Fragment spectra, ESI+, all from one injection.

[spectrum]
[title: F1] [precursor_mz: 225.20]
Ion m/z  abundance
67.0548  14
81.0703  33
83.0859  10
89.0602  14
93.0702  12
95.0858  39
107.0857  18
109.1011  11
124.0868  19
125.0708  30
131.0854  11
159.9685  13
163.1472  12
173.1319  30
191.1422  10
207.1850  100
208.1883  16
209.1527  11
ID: No confident match or formula. RT 18.8 min.

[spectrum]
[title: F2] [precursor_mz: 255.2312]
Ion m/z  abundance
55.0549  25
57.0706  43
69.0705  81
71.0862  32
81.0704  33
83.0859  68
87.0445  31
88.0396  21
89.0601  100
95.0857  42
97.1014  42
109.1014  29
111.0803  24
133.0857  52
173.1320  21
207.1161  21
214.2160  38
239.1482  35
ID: Fragments with one fitting formula: 109.1014 C8H13+, 97.1014 C7H13+, 95.0857 C7H11+, 89.0601 C4H9O2+, 87.0445 C4H7O2+, 83.0859 C6H11+, 81.0704 C6H9+, 71.0862 C5H11+, 69.0705 C5H9+, 57.0706 C4H9+, 55.0549 C4H7+. RT 18.8 min.

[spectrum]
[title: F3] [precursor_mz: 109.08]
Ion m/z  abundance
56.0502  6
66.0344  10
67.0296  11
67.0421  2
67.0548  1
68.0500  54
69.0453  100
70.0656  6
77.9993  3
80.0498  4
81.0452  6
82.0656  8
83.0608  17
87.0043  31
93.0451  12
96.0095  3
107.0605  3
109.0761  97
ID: Unknown. RT 18.8 min.

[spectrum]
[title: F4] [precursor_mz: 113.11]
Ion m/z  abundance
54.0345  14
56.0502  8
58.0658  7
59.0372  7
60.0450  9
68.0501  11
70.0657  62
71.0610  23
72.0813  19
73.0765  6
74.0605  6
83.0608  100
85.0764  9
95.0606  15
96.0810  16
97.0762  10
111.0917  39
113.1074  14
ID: Fragments with one fitting formula: 58.0658 C3H8N+, 56.0502 C3H6N+, 54.0345 C3H4N+. RT 18.8 min.

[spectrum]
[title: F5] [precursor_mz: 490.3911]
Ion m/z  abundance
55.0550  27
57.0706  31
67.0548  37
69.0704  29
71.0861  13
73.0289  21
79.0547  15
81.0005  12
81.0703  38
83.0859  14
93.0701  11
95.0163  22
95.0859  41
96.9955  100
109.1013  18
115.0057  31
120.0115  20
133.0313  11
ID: Fragments with one fitting formula: 109.1013 C8H13+, 95.0859 C7H11+, 93.0701 C7H9+, 83.0859 C6H11+, 81.0703 C6H9+, 79.0547 C6H7+, 73.0289 C3H5O2+, 71.0861 C5H11+, 69.0704 C5H9+, 67.0548 C5H7+, 57.0706 C4H9+. RT 18.9 min.

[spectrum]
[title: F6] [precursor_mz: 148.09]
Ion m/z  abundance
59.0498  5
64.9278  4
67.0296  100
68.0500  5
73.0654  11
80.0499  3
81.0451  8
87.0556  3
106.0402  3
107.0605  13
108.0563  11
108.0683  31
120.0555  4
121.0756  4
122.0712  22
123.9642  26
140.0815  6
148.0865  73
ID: Unknown. RT 18.9 min.

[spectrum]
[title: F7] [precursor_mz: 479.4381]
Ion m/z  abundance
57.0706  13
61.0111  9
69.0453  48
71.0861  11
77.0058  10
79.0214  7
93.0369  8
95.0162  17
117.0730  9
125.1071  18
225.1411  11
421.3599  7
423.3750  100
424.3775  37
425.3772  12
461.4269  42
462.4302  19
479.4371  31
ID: Fragments with one fitting formula: 125.1071 C7H13N2+, 71.0861 C5H11+, 69.0453 C3H5N2+, 57.0706 C4H9+. RT 18.9 min.

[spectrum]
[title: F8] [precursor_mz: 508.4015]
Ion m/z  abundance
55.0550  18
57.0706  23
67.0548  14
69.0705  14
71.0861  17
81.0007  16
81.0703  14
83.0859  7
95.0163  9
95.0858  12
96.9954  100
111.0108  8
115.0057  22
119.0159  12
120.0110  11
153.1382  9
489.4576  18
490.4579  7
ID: Fragments with one fitting formula: 95.0858 C7H11+, 83.0859 C6H11+, 81.0703 C6H9+, 71.0861 C5H11+, 69.0705 C5H9+, 67.0548 C5H7+, 57.0706 C4H9+, 55.0550 C4H7+. RT 18.9 min.

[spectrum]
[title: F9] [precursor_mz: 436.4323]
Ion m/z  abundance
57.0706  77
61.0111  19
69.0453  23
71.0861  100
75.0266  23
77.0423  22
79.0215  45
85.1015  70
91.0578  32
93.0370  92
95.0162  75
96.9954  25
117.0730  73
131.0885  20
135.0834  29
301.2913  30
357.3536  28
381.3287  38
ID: Fragments with one fitting formula: 85.1015 C6H13+, 71.0861 C5H11+, 69.0453 C3H5N2+, 57.0706 C4H9+. RT 18.9 min.

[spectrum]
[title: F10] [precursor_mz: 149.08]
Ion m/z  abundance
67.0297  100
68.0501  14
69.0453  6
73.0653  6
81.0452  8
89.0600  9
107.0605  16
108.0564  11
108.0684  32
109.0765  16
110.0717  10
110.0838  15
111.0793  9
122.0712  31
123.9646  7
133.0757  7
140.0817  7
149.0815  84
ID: Fragments with one fitting formula: 110.0717 C5H8N3+, 89.0600 C4H9O2+, 81.0452 C4H5N2+, 73.0653 C4H9O+, 69.0453 C3H5N2+, 68.0501 C4H6N+, 67.0297 C3H3N2+. RT 18.9 min.

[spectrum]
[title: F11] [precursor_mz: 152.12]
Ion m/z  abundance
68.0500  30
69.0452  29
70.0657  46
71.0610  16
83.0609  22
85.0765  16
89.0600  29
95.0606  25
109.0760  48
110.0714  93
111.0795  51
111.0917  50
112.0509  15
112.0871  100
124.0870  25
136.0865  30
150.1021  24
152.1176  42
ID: Fragments with one fitting formula: 124.0870 C6H10N3+, 112.0871 C5H10N3+, 111.0917 C6H11N2+, 110.0714 C5H8N3+, 109.0760 C6H9N2+, 95.0606 C5H7N2+, 85.0765 C4H9N2+, 83.0609 C4H7N2+, 71.0610 C3H7N2+, 70.0657 C4H8N+, 69.0452 C3H5N2+, 68.0500 C4H6N+. RT 18.9 min.

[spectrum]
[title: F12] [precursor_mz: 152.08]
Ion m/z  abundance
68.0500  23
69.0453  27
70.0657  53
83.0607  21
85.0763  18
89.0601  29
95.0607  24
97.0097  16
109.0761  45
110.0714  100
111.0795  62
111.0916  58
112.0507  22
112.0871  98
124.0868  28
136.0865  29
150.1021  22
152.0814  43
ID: Fragments with one fitting formula: 124.0868 C6H10N3+, 112.0871 C5H10N3+, 112.0507 C4H6N3O+, 110.0714 C5H8N3+, 109.0761 C6H9N2+, 89.0601 C4H9O2+, 85.0763 C4H9N2+, 83.0607 C4H7N2+, 70.0657 C4H8N+, 69.0453 C3H5N2+, 68.0500 C4H6N+. RT 18.9 min.

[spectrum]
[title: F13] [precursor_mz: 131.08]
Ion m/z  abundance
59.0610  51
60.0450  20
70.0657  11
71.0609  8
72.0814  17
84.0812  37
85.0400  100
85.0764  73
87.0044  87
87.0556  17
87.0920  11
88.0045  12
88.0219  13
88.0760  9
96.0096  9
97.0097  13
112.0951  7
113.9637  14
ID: Fragments with one fitting formula: 88.0760 C4H10NO+, 87.0920 C4H11N2+, 87.0556 C3H7N2O+, 85.0764 C4H9N2+, 85.0400 C3H5N2O+, 84.0812 C5H10N+, 59.0610 C2H7N2+. RT 18.9 min.

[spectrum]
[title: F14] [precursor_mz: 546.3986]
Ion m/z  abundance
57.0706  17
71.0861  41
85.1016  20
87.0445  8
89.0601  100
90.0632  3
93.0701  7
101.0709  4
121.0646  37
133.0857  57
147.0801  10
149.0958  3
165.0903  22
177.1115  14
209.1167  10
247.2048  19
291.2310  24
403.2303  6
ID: Fragments with one fitting formula: 93.0701 C7H9+, 89.0601 C4H9O2+, 87.0445 C4H7O2+, 85.1016 C6H13+, 71.0861 C5H11+, 57.0706 C4H9+. RT 18.9 min.

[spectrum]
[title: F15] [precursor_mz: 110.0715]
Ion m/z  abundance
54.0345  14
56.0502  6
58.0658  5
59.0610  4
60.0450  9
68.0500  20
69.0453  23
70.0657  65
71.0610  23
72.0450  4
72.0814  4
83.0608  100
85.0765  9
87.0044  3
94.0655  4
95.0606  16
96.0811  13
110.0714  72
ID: Fragments with one fitting formula: 95.0606 C5H7N2+, 83.0608 C4H7N2+, 71.0610 C3H7N2+, 69.0453 C3H5N2+, 68.0500 C4H6N+, 58.0658 C3H8N+, 56.0502 C3H6N+, 54.0345 C3H4N+. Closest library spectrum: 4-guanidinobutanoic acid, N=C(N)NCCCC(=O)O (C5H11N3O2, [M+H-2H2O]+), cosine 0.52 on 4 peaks; too weak to name it. RT 18.9 min.

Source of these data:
Organism: Streptomyces griseoflavus
Instrument: Q Exactive
Preparation in this study: LC-purified hormaomycin analysed on a Q Exactive mass spectrometer.
Sample: run type: standard; strain: W384; method: Q Exactive; material: hormaomycin (LC purified)
Study: hormaomycin (Streptomyces griseoflavus W384)
MassIVE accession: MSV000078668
